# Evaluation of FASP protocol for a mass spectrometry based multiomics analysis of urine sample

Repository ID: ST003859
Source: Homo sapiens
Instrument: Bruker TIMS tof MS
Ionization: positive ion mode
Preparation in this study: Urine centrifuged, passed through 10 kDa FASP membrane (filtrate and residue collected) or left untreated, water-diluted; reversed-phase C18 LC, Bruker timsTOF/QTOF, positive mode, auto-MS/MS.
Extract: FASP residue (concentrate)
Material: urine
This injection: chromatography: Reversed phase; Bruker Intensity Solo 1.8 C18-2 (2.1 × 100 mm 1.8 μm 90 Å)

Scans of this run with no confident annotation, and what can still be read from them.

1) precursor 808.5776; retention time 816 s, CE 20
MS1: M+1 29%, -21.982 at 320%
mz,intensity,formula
808.579,231,C46H83NO8P+ (precursor)
807.061,33,
806.566,163,
749.105,39,
708.502,34,
186.078,89,
185.075,40,
184.097,31,
184.072,999,C5H15NO4P+
166.061,43,C5H13NO3P+
146.980,51,
57.068,48,
Best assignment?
Ion formula probably C46H83NO8P+. A better scan would help confirm this.

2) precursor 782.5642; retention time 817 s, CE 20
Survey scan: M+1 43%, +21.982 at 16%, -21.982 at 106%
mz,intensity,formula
782.560,279,C44H81NO8P+ (precursor)
780.547,163,
725.551,37,
723.848,31,
723.495,48,C41H72O8P+
666.479,32,
598.484,43,
524.213,31,
437.197,38,
335.197,42,C16H32O5P+
330.077,38,
185.075,71,
184.072,999,C5H15NO4P+
181.021,37,
165.161,36,
146.982,97,
145.959,31,
124.999,47,C2H6O4P+
Which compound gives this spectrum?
Ion formula probably C44H81NO8P+.

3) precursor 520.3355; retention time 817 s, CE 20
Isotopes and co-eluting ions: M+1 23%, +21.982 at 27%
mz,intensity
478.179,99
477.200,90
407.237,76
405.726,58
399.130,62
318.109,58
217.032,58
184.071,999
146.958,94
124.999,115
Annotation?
Ion formula probably C26H51NO7P+. A better scan would help confirm this.

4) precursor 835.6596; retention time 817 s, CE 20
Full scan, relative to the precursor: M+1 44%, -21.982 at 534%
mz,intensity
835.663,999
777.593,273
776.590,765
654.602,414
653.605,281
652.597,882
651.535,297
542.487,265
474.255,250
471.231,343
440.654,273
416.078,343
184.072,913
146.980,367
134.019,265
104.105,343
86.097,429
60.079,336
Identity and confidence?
Ion formula probably C47H93N2NaO6P+. A better scan would help confirm this.

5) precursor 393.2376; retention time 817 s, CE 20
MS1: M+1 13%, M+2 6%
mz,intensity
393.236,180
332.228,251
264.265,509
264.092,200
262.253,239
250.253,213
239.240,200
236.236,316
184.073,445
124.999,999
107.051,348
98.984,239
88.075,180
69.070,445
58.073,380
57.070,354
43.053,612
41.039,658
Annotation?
Small ions: 88.075 C4H10NO+, 57.070 C4H9+, 41.039 C3H5+. No formula scored well. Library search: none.

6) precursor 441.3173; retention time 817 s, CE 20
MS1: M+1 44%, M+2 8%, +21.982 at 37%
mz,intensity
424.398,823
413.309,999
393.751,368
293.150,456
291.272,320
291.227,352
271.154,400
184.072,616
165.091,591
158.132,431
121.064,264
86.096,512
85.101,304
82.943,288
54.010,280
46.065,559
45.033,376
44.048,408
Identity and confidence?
Small ions: 165.091 C10H13O2+, 121.064 C8H9O+, 86.096 C5H12N+, 85.101 C6H13+, 46.065 C2H8N+, 45.033 C2H5O+. No formula scored well. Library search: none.

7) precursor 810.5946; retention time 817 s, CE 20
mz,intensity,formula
810.589,56,C46H85NO8P+ (precursor)
808.579,74,
185.077,41,
184.072,999,C5H15NO4P+
146.981,34,
125.001,53,
86.094,52,
Which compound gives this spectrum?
Probably PC 38:4, C46H84NO8P, as [M+H]+. A better scan would help confirm this. The spectrum may be mixed.

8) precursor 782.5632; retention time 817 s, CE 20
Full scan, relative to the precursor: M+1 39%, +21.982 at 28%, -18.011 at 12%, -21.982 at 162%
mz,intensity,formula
782.561,218,C44H81NO8P+ (precursor)
780.554,90,
738.443,34,
727.562,47,C42H80O7P+
725.550,49,
691.332,49,
542.492,36,
502.324,48,
184.072,999,C5H15NO4P+
162.049,31,
146.981,125,
125.000,69,C2H6O4P+
60.080,36,
57.069,34,
What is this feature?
Ion formula probably C44H81NO8P+.

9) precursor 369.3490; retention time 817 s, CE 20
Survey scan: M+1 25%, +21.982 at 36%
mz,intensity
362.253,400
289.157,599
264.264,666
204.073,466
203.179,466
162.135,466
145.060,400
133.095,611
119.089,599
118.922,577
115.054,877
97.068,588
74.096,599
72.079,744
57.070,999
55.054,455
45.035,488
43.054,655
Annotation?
Small ions: 145.060 C5H9N2O3+, 115.054 C9H7+, 74.096 C4H12N+, 57.070 C4H9+, 55.054 C4H7+, 43.054 C3H7+. No formula scored well. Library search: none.

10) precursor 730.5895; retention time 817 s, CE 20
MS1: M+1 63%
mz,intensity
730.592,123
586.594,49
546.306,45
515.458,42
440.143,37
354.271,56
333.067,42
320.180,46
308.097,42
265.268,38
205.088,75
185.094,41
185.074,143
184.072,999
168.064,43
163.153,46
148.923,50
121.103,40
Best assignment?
[M+H]+ of SM 36:2;O2, C41H81N2O6P. The selected precursor is its M+1 isotope peak.

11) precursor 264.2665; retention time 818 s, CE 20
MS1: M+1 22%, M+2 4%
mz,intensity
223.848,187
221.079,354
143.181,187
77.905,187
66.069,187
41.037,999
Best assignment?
Ion formula C18H34N+; adduct and structure open. Possibly formed in the source. Much of the strong signal is not assigned to this ion.

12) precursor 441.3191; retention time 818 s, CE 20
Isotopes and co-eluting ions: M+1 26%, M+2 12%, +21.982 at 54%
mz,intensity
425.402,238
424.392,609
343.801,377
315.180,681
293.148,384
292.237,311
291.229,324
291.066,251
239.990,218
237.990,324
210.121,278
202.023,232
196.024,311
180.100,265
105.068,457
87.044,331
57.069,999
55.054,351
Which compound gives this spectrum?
Small ions: 87.044 C4H7O2+, 57.069 C4H9+, 55.054 C4H7+. No formula scored well. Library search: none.

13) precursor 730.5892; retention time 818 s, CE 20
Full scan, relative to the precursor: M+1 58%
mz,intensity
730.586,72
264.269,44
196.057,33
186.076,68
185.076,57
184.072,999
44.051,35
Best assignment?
Ion formula C41H82N2O6P+; adduct and structure open. The selected precursor is its M+1 isotope peak.

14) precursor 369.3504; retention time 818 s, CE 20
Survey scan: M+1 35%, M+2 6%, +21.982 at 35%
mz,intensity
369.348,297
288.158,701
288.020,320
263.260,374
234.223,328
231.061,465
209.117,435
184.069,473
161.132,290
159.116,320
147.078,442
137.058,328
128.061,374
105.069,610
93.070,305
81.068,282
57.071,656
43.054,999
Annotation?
Ion formula probably C27H45+. This spectrum alone may not be enough to confirm it. Much of the strong signal is not assigned to this ion.

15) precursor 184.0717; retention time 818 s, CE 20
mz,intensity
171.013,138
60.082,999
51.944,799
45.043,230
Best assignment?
Ion formula probably C5H15NO4P+. Possibly formed in the source. Much of the strong signal is not assigned to this ion.
